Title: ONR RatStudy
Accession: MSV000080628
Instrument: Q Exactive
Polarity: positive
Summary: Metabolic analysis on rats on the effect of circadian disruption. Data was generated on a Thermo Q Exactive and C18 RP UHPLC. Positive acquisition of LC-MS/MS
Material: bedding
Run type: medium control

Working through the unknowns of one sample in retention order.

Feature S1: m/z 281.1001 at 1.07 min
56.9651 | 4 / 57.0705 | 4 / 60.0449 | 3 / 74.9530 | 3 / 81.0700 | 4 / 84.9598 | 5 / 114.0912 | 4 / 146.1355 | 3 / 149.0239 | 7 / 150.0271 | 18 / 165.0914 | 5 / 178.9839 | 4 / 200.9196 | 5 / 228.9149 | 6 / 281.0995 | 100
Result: Ion formula probably C10H13N6O4+. This scan alone may not settle the call.

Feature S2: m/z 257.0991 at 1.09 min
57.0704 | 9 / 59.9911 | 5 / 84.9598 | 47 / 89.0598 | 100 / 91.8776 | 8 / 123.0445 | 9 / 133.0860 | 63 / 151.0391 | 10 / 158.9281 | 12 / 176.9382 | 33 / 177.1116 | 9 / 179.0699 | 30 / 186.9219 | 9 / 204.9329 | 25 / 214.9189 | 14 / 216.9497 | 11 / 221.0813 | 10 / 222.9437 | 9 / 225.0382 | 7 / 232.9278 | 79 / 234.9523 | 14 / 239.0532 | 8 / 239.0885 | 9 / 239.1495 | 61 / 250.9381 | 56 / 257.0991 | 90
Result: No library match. No formula scored well. Small ions: 89.0598 C4H9O2+, 57.0704 C4H9+. Often a marker: 89.0598 (polyethylene glycol unit); isomers are possible.

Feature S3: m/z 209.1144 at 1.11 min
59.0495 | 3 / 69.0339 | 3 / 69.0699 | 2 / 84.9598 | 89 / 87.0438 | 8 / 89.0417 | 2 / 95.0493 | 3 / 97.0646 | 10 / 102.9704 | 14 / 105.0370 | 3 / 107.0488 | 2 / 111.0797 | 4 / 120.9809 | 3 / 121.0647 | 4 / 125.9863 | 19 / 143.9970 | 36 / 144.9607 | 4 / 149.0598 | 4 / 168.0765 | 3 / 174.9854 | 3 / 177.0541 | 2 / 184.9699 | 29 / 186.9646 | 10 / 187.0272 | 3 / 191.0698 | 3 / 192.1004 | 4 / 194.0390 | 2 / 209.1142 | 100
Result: Ion formula probably C10H18NaO3+. This spectrum alone may not be enough to confirm it. Some main peaks are unassigned, so the spectrum may be mixed.

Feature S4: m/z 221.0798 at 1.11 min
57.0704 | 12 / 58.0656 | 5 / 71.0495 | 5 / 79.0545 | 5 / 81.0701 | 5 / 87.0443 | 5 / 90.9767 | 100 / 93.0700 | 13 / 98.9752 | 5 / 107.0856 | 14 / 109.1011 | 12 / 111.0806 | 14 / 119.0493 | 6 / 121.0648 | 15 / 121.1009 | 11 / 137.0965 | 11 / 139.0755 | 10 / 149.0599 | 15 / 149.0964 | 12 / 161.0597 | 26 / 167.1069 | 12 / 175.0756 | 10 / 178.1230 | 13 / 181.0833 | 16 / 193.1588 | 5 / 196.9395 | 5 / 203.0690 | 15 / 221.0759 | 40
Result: Ion formula probably C12H13O4+.

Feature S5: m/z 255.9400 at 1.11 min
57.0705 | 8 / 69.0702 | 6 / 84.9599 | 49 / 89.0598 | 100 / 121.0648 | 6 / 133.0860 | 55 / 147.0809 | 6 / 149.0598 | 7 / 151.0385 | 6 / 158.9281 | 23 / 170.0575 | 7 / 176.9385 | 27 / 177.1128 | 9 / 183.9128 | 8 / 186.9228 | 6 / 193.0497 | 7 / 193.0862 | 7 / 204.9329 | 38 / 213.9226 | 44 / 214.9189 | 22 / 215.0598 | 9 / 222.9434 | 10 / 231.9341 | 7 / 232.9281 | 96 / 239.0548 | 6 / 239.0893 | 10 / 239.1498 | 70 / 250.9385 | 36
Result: Likely inorganic or metal-containing ion. This scan alone may not settle the call. Estimated probability 0.77.

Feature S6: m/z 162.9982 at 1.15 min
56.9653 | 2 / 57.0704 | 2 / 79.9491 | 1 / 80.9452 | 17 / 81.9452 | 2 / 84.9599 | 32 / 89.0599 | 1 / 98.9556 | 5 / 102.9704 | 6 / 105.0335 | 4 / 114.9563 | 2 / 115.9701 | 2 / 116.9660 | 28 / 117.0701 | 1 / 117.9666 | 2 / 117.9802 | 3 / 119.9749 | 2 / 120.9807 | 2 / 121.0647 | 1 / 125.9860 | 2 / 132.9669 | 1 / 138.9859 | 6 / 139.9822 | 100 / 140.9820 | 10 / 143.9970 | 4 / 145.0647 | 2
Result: Likely inorganic or metal-containing ion. Estimated probability 0.80.

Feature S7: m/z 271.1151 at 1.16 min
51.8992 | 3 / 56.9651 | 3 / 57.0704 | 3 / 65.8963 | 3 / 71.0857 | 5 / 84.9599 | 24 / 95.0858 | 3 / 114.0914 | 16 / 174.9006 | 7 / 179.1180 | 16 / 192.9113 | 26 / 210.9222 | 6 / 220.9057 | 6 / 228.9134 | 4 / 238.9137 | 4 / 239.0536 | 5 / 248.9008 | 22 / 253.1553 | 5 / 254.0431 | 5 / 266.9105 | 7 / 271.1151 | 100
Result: Likely inorganic or metal-containing ion. Estimated probability 0.80.

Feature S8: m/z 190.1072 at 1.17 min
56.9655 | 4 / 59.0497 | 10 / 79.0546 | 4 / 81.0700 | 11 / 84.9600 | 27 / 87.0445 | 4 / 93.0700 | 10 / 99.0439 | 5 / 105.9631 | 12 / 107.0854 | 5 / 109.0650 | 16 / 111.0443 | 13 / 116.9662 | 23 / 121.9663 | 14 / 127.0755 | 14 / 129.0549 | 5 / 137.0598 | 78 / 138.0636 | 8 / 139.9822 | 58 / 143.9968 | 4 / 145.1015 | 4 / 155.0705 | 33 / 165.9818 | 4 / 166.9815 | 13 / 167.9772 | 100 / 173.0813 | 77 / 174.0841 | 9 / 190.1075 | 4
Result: Likely formula C8H12O4 ([M+NH4]+, ion C8H16NO4+).
